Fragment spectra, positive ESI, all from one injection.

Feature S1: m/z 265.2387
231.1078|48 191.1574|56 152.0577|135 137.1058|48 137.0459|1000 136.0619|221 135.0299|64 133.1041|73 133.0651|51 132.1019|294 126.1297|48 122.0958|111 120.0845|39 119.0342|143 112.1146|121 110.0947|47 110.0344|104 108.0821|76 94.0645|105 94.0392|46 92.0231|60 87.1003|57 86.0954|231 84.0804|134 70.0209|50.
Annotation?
Low-mass fragments fit 108.0821 C7H10N+, 86.0954 C5H12N+, 84.0804 C5H10N+. Commonly read as 86.0954 (leucine or isoleucine immonium), though other structures fit. Retention 0.4 min.

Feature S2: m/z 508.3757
380.7305|76 377.0199|77 366.3062|71 339.2869|82 [C21H39O3+] 339.1027|84 304.9832|65 295.1937|66 260.1077|84 258.1047|71 242.2817|92 223.0442|68 217.1052|63 211.0904|77 208.0544|71 207.9856|103 196.1194|71 186.0727|90 185.0800|85 184.0726|1000 [C5H15NO4P+] 166.0646|81 156.9758|65 149.0101|166 133.0833|66 125.0034|194 109.1012|92 [C8H13+] 104.1056|269 98.9823|79 86.0986|213.
Which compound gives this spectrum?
C26H55NO6P+; most likely C26H54NO6P as [M+H]+. No structure assigned. Class: Glycerophospholipids. (p = 0.75). Retention 7.1 min.

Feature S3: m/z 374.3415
374.3372|281 372.3721|104 372.3261|133 372.2954|51 347.3411|82 226.8996|86 221.9148|89 208.1178|157 158.0962|53 [C11H12N+] 151.1484|129 [C11H19+] 151.0946|222 150.0919|1000 [C9H12NO+] 140.9002|80 138.0712|95 134.0700|117 133.0895|131 133.0852|122 132.0812|455 [C9H10N+] 119.0848|126 [C9H11+] 107.0820|109 106.0602|131 105.0891|168 105.0690|166 [C8H9+] 91.0551|86 [C7H7+] 78.0396|82.
What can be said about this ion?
Tentative composition C25H44NO+. (p = 0.66). Retention 10.1 min.
Ranked candidates for C25H43NO [M+H]+: N-hexadecyl-3-phenylpropanamide, CCCCCCCCCCCCCCCCNC(=O)CCc1ccccc1, p=12%; something else, p=88%

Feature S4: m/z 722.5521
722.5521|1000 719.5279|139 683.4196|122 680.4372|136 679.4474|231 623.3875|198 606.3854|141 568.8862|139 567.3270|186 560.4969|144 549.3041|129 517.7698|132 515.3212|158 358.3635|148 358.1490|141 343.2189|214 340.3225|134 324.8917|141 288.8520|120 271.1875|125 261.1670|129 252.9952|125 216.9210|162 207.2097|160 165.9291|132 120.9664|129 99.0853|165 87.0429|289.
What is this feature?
Composition C40H77NNaO8+; not identified further. This ion alone may not settle the call. Some main peaks are unassigned, so the spectrum may be mixed. Retention 10.9 min.

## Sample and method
MS platform: maXis
Run type: blank
Data set: CF Strains ASM Media
